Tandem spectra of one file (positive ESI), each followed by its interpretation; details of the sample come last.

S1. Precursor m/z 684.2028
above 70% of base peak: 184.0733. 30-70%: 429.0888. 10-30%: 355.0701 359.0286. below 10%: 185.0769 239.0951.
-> Reads as siloxane background ion. The spectrum may be mixed. Retention time: 6.5 min. Energy setting: 23.

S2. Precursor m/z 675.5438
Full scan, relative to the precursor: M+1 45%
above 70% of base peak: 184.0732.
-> C37H76N2O6P+; most likely C37H75N2O6P as [M+H]+. No structure assigned. Retention time: 6.5 min. Energy setting: 23.
Peaks: 184.0732 = C5H15NO4P+

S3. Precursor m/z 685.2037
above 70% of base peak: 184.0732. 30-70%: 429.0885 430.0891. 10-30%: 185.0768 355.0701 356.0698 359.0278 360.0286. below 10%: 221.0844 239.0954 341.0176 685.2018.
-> Reads as siloxane background ion. This scan alone may not settle the call. The spectrum may be mixed. Retention time: 6.5 min. Energy setting: 23.

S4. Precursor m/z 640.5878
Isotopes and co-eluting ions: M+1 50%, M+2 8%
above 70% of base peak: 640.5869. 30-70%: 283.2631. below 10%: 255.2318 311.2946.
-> Best ion formula, uncertain: C39H78NO5+. Retention time: 6.5 min. Energy setting: 23.
Peaks: 640.5869 = C39H78NO5+ precursor; 311.2946 = C20H39O2+; 283.2631 = C18H35O2+; 255.2318 = C16H31O2+

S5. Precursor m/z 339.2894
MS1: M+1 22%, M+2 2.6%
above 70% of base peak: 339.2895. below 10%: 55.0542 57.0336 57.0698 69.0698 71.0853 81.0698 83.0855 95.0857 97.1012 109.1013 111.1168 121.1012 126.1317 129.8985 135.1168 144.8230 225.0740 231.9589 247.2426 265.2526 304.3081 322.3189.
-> A weak lead: MG 18:1, C21H40O4, [M+H-H2O]+. Retention time: 6.5 min. Energy setting: 23.
Peaks: 339.2895 = C21H39O3+ precursor; 265.2526 = C18H33O+; 247.2426 = C18H31+; 135.1168 = C10H15+; 121.1012 = C9H13+; 111.1168 = C8H15+; 109.1013 = C8H13+; 97.1012 = C7H13+; 95.0857 = C7H11+; 83.0855 = C6H11+; 81.0698 = C6H9+; 71.0853 = C5H11+; 69.0698 = C5H9+; 57.0698 = C4H9+; 57.0336 = C3H5O+; 55.0542 = C4H7+

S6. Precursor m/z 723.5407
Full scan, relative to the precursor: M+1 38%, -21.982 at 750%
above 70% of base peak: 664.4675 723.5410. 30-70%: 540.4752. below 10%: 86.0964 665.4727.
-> A weak lead: SM 34:2;O2, C39H77N2O6P, [M+Na]+. Retention time: 6.5 min. Energy setting: 23.
Peaks: 723.5410 = C39H77N2NaO6P+ precursor; 664.4675 = C36H68NNaO6P+; 540.4752 = C34H63NNaO2+; 86.0964 = C5H12N+

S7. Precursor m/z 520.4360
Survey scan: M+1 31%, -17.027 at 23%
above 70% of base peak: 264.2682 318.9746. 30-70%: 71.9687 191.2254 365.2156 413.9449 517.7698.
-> Best ion formula, uncertain: C32H58NO4+. This scan alone may not settle the call. Much of the strong signal is not assigned to this ion. Retention time: 6.5 min. Energy setting: 23.

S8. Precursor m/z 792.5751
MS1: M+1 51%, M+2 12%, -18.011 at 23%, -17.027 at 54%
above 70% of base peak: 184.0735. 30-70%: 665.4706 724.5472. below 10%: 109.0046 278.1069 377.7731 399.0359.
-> Best ion formula, uncertain: C42H83NO10P+. Retention time: 6.5 min. Energy setting: 23.
Peaks: 724.5472 = C38H79NO9P+; 184.0735 = C5H15NO4P+; 109.0046 = C2H6O3P+

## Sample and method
Sample origin: Homo sapiens
MS platform: Thermo Orbitrap Exploris 240
Strain: HFF-hTERT fibroblasts
Time: 24 hours post infection
Material: cultured fibroblast cells
Treatment: mock infection
Run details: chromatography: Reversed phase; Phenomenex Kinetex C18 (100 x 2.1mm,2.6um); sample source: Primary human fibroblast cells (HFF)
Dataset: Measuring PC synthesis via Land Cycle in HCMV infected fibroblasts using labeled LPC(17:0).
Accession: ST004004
